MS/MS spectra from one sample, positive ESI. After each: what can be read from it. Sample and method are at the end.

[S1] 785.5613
- tall, above 30% of base peak: 283.263 [C18H35O2+]
- medium, 10-30%: 89.060 [C4H9O2+],133.086
- short, below 10%: 284.266
Likely CCCCCCCCCCCCCCCC(=O)OCCOCCOCCOCCOCCOCCOCCOCCOCCOCCOCCOCCO or a close isomer (C40H80O14, [M+H]+). Estimated probability 0.72. tR 474 s.
Ranked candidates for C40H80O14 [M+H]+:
CCCCCCCCCCCCCCCC(=O)OCCOCCOCCOCCOCCOCCOCCOCCOCCOCCOCCOCCO (0.72)
not listed (0.28)

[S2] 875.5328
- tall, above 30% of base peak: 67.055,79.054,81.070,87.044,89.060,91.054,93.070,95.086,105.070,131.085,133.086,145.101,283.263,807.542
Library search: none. Formula: undetermined. Fragments with one fitting formula: 145.101 C11H13+, 131.085 C10H11+, 105.070 C8H9+, 95.086 C7H11+, 93.070 C7H9+, 91.054 C7H7+, 89.060 C4H9O2+, 87.044 C4H7O2+, 81.070 C6H9+, 79.054 C6H7+, 67.055 C5H7+. tR 474 s.

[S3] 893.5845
- tall, above 30% of base peak: 67.055 [C5H7+],81.070 [C6H9+],87.044 [C4H7O2+],89.060 [C4H9O2+],93.070 [C7H9+],95.086 [C7H11+],105.070 [C8H9+],131.086 [C10H11+],133.086
- medium, 10-30%: 71.086 [C5H11+],79.055 [C6H7+],107.085 [C8H11+],121.101 [C9H13+],893.572 [precursor]
Ion formula probably C44H86NaO16+. This ion alone may not settle the call. Estimated probability 0.71. tR 475 s.

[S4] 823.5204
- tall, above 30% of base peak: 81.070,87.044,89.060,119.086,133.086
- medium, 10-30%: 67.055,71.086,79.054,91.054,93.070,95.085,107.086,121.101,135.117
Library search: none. Formula: undetermined. Fragments with one fitting formula: 135.117 C10H15+, 121.101 C9H13+, 119.086 C9H11+, 107.086 C8H11+, 95.085 C7H11+, 93.070 C7H9+, 91.054 C7H7+, 89.060 C4H9O2+, 87.044 C4H7O2+, 81.070 C6H9+, 79.054 C6H7+, 71.086 C5H11+, 67.055 C5H7+. tR 475 s.

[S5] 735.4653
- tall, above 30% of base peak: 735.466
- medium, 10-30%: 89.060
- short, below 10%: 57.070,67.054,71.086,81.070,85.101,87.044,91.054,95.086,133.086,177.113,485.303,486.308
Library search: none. Formula: undetermined. Fragments with one fitting formula: 95.086 C7H11+, 91.054 C7H7+, 89.060 C4H9O2+, 87.044 C4H7O2+, 85.101 C6H13+, 81.070 C6H9+, 71.086 C5H11+, 67.054 C5H7+, 57.070 C4H9+. tR 476 s.

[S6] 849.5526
- tall, above 30% of base peak: 89.060 [C4H9O2+],849.554 [precursor]
- medium, 10-30%: 59.050 [C3H7O+],67.055 [C5H7+],81.070 [C6H9+],87.044 [C4H7O2+],91.054 [C7H7+],93.070 [C7H9+],95.086 [C7H11+],105.070 [C8H9+],121.101 [C9H13+],131.086 [C10H11+],133.086,171.138 [C10H19O2+]
[M+Na]+ of C42H82O15; a weak lead is CCCCCCCCCC(=O)OCCOCCOCCOCCOCCOCCOCCOCCOCCOCCOCCOCCOC(=O)CCCCCCC or something close to it. This ion alone may not settle the call. Estimated probability 0.51. tR 477 s.

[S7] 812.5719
- tall, above 30% of base peak: 89.060 [C4H9O2+],215.128 [C11H19O4+],255.232 [C16H31O2+]
- medium, 10-30%: 57.070 [C4H9+],67.055 [C5H7+],81.070 [C6H9+],87.044 [C4H7O2+],93.070 [C7H9+],95.085 [C7H11+],133.086,676.463
- short, below 10%: 71.086 [C5H11+],91.054 [C7H7+],109.101 [C8H13+]
Ion formula probably C41H82NO14+. This scan alone may not settle the call. Estimated probability 0.72. tR 477 s.

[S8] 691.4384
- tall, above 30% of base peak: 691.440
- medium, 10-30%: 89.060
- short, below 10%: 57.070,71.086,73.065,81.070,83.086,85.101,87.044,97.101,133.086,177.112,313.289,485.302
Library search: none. Ranked ion formulas (unconfirmed): C34H63N2O12+ (score 0.14, explains 92%). Fragments with one fitting formula: 97.101 C7H13+, 89.060 C4H9O2+, 87.044 C4H7O2+, 85.101 C6H13+, 83.086 C6H11+, 81.070 C6H9+, 73.065 C4H9O+, 71.086 C5H11+, 57.070 C4H9+. tR 478 s.

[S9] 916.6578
- tall, above 30% of base peak: 89.060 [C4H9O2+],309.278 [C20H37O2+]
- medium, 10-30%: 133.086
- short, below 10%: 67.055,69.070 [C5H9+],81.070 [C6H9+],83.086,87.044 [C4H7O2+],95.086 [C7H11+],177.112 [C8H17O4+],310.281
Likely CCCCCCCCC=CCCCCCCCC(=O)OCCOCCOCCOCCOCCOCCOCCOCCOCCOCCOCCOCCOCCOCCO or a close isomer (C46H90O16, [M+NH4]+). Estimated probability 0.73. tR 479 s.
Ranked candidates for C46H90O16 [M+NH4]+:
CCCCCCCCC=CCCCCCCCC(=O)OCCOCCOCCOCCOCCOCCOCCOCCOCCOCCOCCOCCOCCOCCO (0.73)
not listed (0.27)

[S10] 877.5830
- tall, above 30% of base peak: 67.055 [C5H7+],71.086 [C5H11+],79.054 [C6H7+],81.070 [C6H9+],87.044 [C4H7O2+],89.060 [C4H9O2+],91.054 [C7H7+],93.070 [C7H9+],95.086 [C7H11+],131.086 [C10H11+],133.086,877.577 [precursor]
- medium, 10-30%: 57.070 [C4H9+],119.086 [C9H11+]
Ion formula probably C44H86NaO15+. This ion alone may not settle the call. Estimated probability 0.62. tR 481 s.

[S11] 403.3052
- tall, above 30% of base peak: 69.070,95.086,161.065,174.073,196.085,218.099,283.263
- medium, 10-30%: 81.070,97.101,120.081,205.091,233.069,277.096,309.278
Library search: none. Formula: undetermined. Fragments with one fitting formula: 120.081 C8H10N+, 97.101 C7H13+, 95.086 C7H11+, 81.070 C6H9+, 69.070 C5H9+. tR 481 s.

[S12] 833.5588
- tall, above 30% of base peak: 833.560 [precursor]
- medium, 10-30%: 89.060 [C4H9O2+]
- short, below 10%: 69.070 [C5H9+],71.086 [C5H11+],79.055 [C6H7+],81.070 [C6H9+],85.101 [C6H13+],87.044 [C4H7O2+],95.085 [C7H11+],109.101 [C8H13+],121.101 [C9H13+],133.086,133.101,551.305
Ion formula probably C42H82NaO14+. This ion alone may not settle the call. Estimated probability 0.74. tR 481 s.

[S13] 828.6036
- tall, above 30% of base peak: 89.060 [C4H9O2+],309.278 [C20H37O2+]
- medium, 10-30%: 133.086
- short, below 10%: 69.070,81.070,83.086,87.044,95.085,177.112 [C8H17O4+],310.281
[M+NH4]+ of C42H82O14; a weak lead is CCCCCCCCC=CCCCCCCCC(=O)OCCOCCOCCOCCOCCOCCOCCOCCOCCOCCOCCOCCO or something close to it. Estimated probability 0.69. tR 481 s.
Ranked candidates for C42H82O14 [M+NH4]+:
CCCCCCCCC=CCCCCCCCC(=O)OCCOCCOCCOCCOCCOCCOCCOCCOCCOCCOCCOCCO (0.69)
not listed (0.31)

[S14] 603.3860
- tall, above 30% of base peak: 89.060,603.387 [precursor]
- medium, 10-30%: 57.070 [C4H9+],71.086 [C5H11+],133.086
- short, below 10%: 69.070 [C5H9+],73.065 [C4H9O+],83.086 [C6H11+],85.101 [C6H13+],87.044 [C4H7O2+],97.101 [C7H13+],166.090,177.112,188.103
Ion formula probably C33H56NaO8+. This spectrum alone may not be enough to confirm it. Estimated probability 0.51. tR 481 s.

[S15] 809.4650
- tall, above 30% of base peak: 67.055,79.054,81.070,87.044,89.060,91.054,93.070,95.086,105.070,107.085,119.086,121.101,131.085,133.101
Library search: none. Formula: undetermined. Fragments with one fitting formula: 131.085 C10H11+, 121.101 C9H13+, 119.086 C9H11+, 107.085 C8H11+, 105.070 C8H9+, 95.086 C7H11+, 93.070 C7H9+, 91.054 C7H7+, 89.060 C4H9O2+, 87.044 C4H7O2+, 81.070 C6H9+, 79.054 C6H7+, 67.055 C5H7+. tR 482 s.

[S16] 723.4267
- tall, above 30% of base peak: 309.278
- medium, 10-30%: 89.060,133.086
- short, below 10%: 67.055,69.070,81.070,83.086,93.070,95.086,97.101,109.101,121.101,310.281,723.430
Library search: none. Ranked ion formulas (unconfirmed): C34H63N2O14+ (score 0.23, explains 96%). Fragments with one fitting formula: 95.086 C7H11+, 89.060 C4H9O2+, 81.070 C6H9+, 69.070 C5H9+. tR 483 s.

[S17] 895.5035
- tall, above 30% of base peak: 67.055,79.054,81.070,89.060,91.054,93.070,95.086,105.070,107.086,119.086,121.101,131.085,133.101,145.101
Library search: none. Formula: undetermined. Fragments with one fitting formula: 145.101 C11H13+, 131.085 C10H11+, 121.101 C9H13+, 119.086 C9H11+, 107.086 C8H11+, 105.070 C8H9+, 95.086 C7H11+, 93.070 C7H9+, 91.054 C7H7+, 89.060 C4H9O2+, 81.070 C6H9+, 79.054 C6H7+, 67.055 C5H7+. tR 483 s.

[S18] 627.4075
- tall, above 30% of base peak: 283.263 [C18H35O2+],627.408 [precursor]
- medium, 10-30%: 59.050 [C3H7O+],89.060 [C4H9O2+],284.266,319.136 [C12H24NaO8+],363.163 [C14H28NaO9+]
- short, below 10%: 57.070 [C4H9+],71.086 [C5H11+],87.044 [C4H7O2+],117.091 [C6H13O2+],133.086,305.156,569.404
Ion formula probably C32H60NaO10+. Estimated probability 0.59. tR 484 s.
Ranked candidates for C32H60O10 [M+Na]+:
Tween 80, CCCCCCCCC=CCCCCCCCC(=O)OCCOCC(OCCO)C1OCC(OCCO)C1OCCO (0.14)
CCCCCCCCC=CCCCCCCCC(=O)OCCOCCOCCOCCOCCOCCOCC(=O)O (in silico) (0.03)
not listed (0.83)

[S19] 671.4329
- tall, above 30% of base peak: 89.060 [C4H9O2+],283.263 [C18H35O2+],671.434 [precursor]
- medium, 10-30%: 87.044 [C4H7O2+],133.086,171.138 [C10H19O2+],227.201 [C14H27O2+],284.266
- short, below 10%: 57.070 [C4H9+],59.050 [C3H7O+],71.086 [C5H11+],85.101 [C6H13+],95.086 [C7H11+],177.113 [C8H17O4+]
Ion formula probably C34H64NaO11+. Estimated probability 0.68. tR 485 s.
Ranked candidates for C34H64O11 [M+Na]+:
CCCCCCCCC=CCCCCCCCC(=O)OCCOCCOCCOCCOCCOCCOCCOCC(=O)O (in silico) (0.17)
not listed (0.83)

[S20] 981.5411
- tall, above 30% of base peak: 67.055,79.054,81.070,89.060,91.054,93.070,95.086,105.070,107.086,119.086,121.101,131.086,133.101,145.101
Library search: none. Formula: undetermined. Fragments with one fitting formula: 145.101 C11H13+, 131.086 C10H11+, 121.101 C9H13+, 119.086 C9H11+, 107.086 C8H11+, 105.070 C8H9+, 95.086 C7H11+, 93.070 C7H9+, 91.054 C7H7+, 89.060 C4H9O2+, 81.070 C6H9+, 79.054 C6H7+, 67.055 C5H7+. tR 485 s.

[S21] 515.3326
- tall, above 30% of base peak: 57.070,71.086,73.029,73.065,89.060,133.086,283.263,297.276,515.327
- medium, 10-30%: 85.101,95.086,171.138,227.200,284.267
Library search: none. Ranked ion formulas (unconfirmed): C26H47N2O8+ (score 0.35, explains 87%). Fragments with one fitting formula: 171.138 C10H19O2+, 95.086 C7H11+, 89.060 C4H9O2+, 85.101 C6H13+, 73.065 C4H9O+, 73.029 C3H5O2+, 71.086 C5H11+, 57.070 C4H9+. tR 485 s.

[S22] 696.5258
- tall, above 30% of base peak: 309.278 [C20H37O2+]
- medium, 10-30%: 89.060 [C4H9O2+],133.086
- short, below 10%: 310.281
[M+NH4]+ of C36H70O11; a weak lead is CCCCCCCCC=CCCCCCCCC(=O)OCCOCCOCCOCCOCCOCCOCCOCCOCCO or something close to it. Estimated probability 0.65. tR 485 s.
Ranked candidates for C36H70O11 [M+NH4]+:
CCCCCCCCC=CCCCCCCCC(=O)OCCOCCOCCOCCOCCOCCOCCOCCOCCO (0.65)
not listed (0.35)

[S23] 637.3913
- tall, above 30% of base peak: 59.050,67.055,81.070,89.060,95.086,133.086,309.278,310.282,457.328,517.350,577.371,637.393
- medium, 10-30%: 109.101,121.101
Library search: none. Formula: undetermined. Precursor loses C2H4O2 to 577.371, C6H12O6 to 457.328. Fragments with one fitting formula: 121.101 C9H13+, 109.101 C8H13+, 95.086 C7H11+, 89.060 C4H9O2+, 81.070 C6H9+, 67.055 C5H7+, 59.050 C3H7O+. tR 486 s.

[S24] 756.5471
- tall, above 30% of base peak: 89.060 [C4H9O2+],143.107 [C8H15O2+],227.201 [C14H27O2+]
- medium, 10-30%: 71.086 [C5H11+],87.044 [C4H7O2+],133.086
- short, below 10%: 57.070 [C4H9+],67.055 [C5H7+],81.070 [C6H9+],85.102 [C6H13+],95.086 [C7H11+],199.169 [C12H23O2+],283.263 [C18H35O2+],297.278 [C19H37O2+]
Likely CCCCCCCCCCCC(=O)OCCOCCOCCOCCOCCOCCOCCOCCOCCOCCOC(=O)CCCCC or a close isomer (C38H74O13, [M+NH4]+). Likely class: Glycerolipids. Estimated probability 0.73. tR 487 s.
Ranked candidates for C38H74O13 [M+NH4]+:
CCCCCCCCCCCC(=O)OCCOCCOCCOCCOCCOCCOCCOCCOCCOCCOC(=O)CCCCC (0.73)
not listed (0.27)

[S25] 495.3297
- tall, above 30% of base peak: 89.060,283.263 [C18H35O2+],495.328 [precursor]
- medium, 10-30%: 57.070 [C4H9+],71.086 [C5H11+],133.086,187.058 [C6H12NaO5+],284.266
- short, below 10%: 81.070 [C6H9+],85.102 [C6H13+],90.063,95.086 [C7H11+],121.102 [C9H13+],177.112
Ion C26H48NaO7+, likely [M+Na]+ of C26H48O7; structure open. Estimated probability 0.71. tR 487 s.

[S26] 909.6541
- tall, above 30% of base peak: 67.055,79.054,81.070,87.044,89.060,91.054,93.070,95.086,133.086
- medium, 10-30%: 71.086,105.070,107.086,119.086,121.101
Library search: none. Formula: undetermined. Fragments with one fitting formula: 121.101 C9H13+, 119.086 C9H11+, 107.086 C8H11+, 105.070 C8H9+, 95.086 C7H11+, 93.070 C7H9+, 91.054 C7H7+, 89.060 C4H9O2+, 87.044 C4H7O2+, 81.070 C6H9+, 79.054 C6H7+, 71.086 C5H11+, 67.055 C5H7+. tR 488 s.

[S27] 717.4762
- tall, above 30% of base peak: 81.070 [C6H9+],89.060 [C4H9O2+],95.085 [C7H11+],121.101 [C9H13+],341.321 [C25H41+],717.476 [precursor]
- medium, 10-30%: 67.055 [C5H7+],87.044 [C4H7O2+],93.070 [C7H9+],107.086 [C8H11+],109.101 [C8H13+],133.086,133.101,135.117 [C10H15+]
[M+Na]+ of C36H70O12; a weak lead is CCCCCCCCCCCC(=O)OCCOCCOCCOCCOCCOCCOCCOCCOCCOC(=O)CCCCC or something close to it. This ion alone may not settle the call. Estimated probability 0.65. tR 489 s.

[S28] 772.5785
- tall, above 30% of base peak: 89.060 [C4H9O2+],297.278 [C19H37O2+]
- medium, 10-30%: 133.086
- short, below 10%: 57.070,71.086,73.029,81.070,87.044 [C4H7O2+],93.070,95.086 [C7H11+],177.112 [C8H17O4+],298.282
Ion C39H82NO13+, likely [M+NH4]+ of C39H78O13; structure open. Estimated probability 0.82. tR 490 s.
Ranked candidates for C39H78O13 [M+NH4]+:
CCCCCCCCCCCCCCCCC(=O)OCCOCCOCCOCCOCCOCCOCCOCCOCCOCCOCCO (in silico) (0.19)
not listed (0.81)

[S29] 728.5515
- tall, above 30% of base peak: 297.278 [C19H37O2+]
- medium, 10-30%: 89.060 [C4H9O2+],133.086
- short, below 10%: 298.282
Ion C37H78NO12+, likely [M+NH4]+ of C37H74O12; structure open. Estimated probability 0.87. tR 490 s.
Ranked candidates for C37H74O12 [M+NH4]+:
CCCCCCCCCCCCCCCCC(=O)OCCOCCOCCOCCOCCOCCOCCOCCOCCOCCO (in silico) (0.19)
not listed (0.81)

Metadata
Sample origin: Homo sapiens
Mass spectrometer: Q Exactive
Study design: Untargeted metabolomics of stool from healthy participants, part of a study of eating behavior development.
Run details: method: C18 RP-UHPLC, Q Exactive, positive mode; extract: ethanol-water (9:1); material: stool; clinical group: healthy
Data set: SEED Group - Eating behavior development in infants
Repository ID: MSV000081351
